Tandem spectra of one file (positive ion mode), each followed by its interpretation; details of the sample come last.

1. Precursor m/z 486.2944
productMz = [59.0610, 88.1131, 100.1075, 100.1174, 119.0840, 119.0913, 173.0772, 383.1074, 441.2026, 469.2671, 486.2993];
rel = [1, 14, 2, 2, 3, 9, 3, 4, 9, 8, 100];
Losses from the precursor: NH3 to 469.2671. By mass alone: 88.1131 C5H14N+, 59.0610 C2H7N2+. Eluted at 1.0 min.

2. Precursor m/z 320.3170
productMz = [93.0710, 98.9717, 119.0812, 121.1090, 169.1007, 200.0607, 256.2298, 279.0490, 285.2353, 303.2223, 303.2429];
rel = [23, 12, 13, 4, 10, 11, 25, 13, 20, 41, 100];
By mass alone: 93.0710 C7H9+. Eluted at 1.9 min.

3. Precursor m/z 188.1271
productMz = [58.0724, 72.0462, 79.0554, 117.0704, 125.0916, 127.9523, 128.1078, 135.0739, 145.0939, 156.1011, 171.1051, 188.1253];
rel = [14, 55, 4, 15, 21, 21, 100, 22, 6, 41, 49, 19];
Best ion formula, uncertain: C9H18NO3+. The call may need more than this one scan. Eluted at 1.8 min.

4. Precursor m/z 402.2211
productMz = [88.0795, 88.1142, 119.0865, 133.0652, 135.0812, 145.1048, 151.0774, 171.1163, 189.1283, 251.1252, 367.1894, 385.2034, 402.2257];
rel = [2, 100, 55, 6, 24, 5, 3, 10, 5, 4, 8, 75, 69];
By mass alone: 171.1163 C13H15+, 135.0812 C9H11O+, 119.0865 C9H11+. Eluted at 0.7 min.

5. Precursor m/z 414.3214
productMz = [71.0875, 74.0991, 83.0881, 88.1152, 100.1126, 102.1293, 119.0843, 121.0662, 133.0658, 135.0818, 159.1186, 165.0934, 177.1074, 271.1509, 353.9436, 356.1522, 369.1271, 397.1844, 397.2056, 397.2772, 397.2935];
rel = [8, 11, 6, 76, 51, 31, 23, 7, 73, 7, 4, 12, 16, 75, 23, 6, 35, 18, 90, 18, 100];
Losses from the precursor: NH3 to 397.2935. By mass alone: 100.1126 C6H14N+. Eluted at 1.5 min.

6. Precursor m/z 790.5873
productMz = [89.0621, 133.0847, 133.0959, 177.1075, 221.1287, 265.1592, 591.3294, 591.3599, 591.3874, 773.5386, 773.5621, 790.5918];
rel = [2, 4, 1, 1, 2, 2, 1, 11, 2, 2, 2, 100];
Best ion formula, uncertain: C39H84NO14+. The call may need more than this one scan. (p = 0.52). Eluted at 1.8 min.
Annotated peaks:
  790.5918 C39H84NO14+ precursor
  773.5621 C39H81O14+ (NH3 lost)
  591.3599 C26H55O14+
  265.1592 C19H21O+
  133.0847 C6H13O3+
Ranked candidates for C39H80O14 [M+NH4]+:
  0.12 CCCCCCCCCCCCCOCCOCCOCCOCCOCCOCCOCCOCCOCCOCCOCCOCCOCCO
  0.88 not listed

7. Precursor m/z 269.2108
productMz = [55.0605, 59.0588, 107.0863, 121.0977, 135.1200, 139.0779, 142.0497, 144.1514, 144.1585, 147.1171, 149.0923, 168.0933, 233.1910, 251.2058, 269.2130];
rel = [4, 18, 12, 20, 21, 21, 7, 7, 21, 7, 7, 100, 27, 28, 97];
Best ion formula, uncertain: C16H29O3+. The call may need more than this one scan. Eluted at 1.6 min.

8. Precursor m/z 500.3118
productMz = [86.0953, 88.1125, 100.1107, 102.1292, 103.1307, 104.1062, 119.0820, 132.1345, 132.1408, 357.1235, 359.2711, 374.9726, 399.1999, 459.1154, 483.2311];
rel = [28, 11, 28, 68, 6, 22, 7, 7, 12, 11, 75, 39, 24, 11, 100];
By mass alone: 104.1062 C5H14NO+, 100.1107 C6H14N+, 88.1125 C5H14N+, 86.0953 C5H12N+. Eluted at 0.8 min.

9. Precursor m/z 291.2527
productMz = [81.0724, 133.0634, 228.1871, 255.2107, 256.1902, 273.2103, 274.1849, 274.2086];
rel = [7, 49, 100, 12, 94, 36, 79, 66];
Best ion formula, uncertain: C17H31N4+. Another ion of the same compound would help confirm this. Eluted at 1.2 min.

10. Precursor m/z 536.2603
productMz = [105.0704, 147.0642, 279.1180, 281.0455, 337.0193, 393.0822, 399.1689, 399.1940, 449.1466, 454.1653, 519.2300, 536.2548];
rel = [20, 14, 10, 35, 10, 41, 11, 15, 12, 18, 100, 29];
Formula candidates: C26H38N3O9+ (score 0.15, explains 85%). By mass alone: 105.0704 C8H9+. Eluted at 1.1 min.

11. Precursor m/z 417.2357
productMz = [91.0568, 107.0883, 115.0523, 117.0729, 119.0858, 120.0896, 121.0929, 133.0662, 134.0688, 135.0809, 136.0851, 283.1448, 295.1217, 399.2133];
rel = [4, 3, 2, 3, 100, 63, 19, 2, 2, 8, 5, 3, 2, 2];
By mass alone: 135.0809 C9H11O+, 119.0858 C9H11+. Eluted at 0.6 min.

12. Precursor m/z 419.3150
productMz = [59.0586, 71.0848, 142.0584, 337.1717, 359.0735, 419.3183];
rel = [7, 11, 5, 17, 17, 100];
Best ion formula, uncertain: C26H43O4+. Eluted at 1.5 min.

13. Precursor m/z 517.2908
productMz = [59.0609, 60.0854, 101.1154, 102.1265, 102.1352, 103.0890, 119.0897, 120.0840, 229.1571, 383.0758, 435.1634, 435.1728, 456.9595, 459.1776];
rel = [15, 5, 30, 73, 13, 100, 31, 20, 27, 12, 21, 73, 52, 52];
By mass alone: 102.1265 C6H16N+, 59.0609 C2H7N2+. Eluted at 0.9 min.

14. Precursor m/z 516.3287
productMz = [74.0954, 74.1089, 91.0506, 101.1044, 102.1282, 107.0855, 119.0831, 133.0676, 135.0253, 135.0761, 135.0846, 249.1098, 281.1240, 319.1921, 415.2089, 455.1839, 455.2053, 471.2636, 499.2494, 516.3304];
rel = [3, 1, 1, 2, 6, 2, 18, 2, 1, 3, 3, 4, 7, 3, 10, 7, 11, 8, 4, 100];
By mass alone: 107.0855 C8H11+, 102.1282 C6H16N+, 74.0954 C4H12N+. Eluted at 1.3 min.

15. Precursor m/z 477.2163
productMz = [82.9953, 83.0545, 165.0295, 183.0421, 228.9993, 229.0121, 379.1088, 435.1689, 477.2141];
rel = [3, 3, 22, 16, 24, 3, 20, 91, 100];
Best ion formula, uncertain: C22H39O7P2+. (p = 0.74). Eluted at 1.7 min.
Annotated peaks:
  477.2141 C22H39O7P2+ precursor
  435.1689 C19H33O7P2+ (C3H6 lost)
  379.1088 C15H25O7P2+ (C7H14 lost)

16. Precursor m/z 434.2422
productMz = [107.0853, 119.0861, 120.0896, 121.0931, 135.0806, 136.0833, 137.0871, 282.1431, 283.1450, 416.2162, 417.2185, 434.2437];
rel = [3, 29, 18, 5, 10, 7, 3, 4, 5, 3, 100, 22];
Formula candidates: C26H32N3O3+ (score 0.88, explains 79%). The first would be C26H31N3O3 as [M+H]+. Under C26H32N3O3+: peaks explained: 417.2185 C26H29N2O3+, 283.1450 C17H19N2O2+, 135.0806 C9H11O+, 119.0861 C9H11+. Losses from the precursor: NH3 to 417.2185. Eluted at 0.6 min.

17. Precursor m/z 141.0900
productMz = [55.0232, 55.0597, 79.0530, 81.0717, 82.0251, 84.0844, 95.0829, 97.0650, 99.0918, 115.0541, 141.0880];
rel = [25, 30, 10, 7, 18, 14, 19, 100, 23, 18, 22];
The ion is C8H13O2+. This scan alone may not settle the call. Eluted at 1.5 min.

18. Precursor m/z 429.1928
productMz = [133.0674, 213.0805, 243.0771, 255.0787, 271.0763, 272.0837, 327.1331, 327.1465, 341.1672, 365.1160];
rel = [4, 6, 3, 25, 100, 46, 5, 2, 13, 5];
Formula candidates: C22H29N4O3S+ (score 0.08, explains 94%). Eluted at 0.5 min.

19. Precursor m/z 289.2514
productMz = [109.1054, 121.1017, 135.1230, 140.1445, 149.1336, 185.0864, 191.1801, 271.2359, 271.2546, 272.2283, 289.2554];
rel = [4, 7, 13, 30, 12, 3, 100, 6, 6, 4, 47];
Best ion formula, uncertain: C20H33O+. (p = 0.63). Eluted at 2.1 min.
Annotated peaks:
  289.2554 C20H33O+ precursor
  191.1801 C14H23+ (C6H10O lost)
  121.1017 C9H13+

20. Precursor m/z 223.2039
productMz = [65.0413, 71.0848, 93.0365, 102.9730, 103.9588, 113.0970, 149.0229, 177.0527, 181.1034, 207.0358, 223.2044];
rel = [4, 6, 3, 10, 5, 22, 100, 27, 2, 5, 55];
By mass alone: 71.0848 C5H11+. Eluted at 1.0 min.

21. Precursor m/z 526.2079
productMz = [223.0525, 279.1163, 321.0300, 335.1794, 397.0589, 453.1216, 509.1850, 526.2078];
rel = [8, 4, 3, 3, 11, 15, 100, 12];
Formula candidates: C32H29N3NaO3+ (score 0.08, explains 100%). Losses from the precursor: NH3 to 509.1850. Eluted at 2.1 min.

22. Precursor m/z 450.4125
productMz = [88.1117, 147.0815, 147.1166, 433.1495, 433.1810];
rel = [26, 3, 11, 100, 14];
By mass alone: 147.1166 C11H15+, 88.1117 C5H14N+. Eluted at 1.7 min.

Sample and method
Sample origin: Homo sapiens
Sample: treatment: vehicle control (untreated); method: positive ion mode; material: white adipose tissue
Study: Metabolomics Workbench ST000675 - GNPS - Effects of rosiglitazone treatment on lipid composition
